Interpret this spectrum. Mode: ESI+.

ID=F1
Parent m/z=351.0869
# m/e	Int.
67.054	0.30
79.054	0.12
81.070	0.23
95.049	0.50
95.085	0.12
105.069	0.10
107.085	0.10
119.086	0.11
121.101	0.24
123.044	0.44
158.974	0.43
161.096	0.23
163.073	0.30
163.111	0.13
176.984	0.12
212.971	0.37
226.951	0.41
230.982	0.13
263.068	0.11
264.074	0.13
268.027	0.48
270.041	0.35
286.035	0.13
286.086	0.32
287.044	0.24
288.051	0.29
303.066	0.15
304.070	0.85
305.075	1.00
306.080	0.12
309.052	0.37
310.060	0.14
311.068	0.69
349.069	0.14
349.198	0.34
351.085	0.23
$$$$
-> Likely iron adduct ion: FeC14H24O5Na+. Confidence 0.82. Eluted at 4.0 min.

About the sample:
MS platform: Q Exactive
Sample: run type: standard; method: C18 reverse phase, positive ESI, Q Exactive; extract: ethyl acetate; material: altertoxin II
Title: Chemical and Genetic Fungal Diversity
Accession: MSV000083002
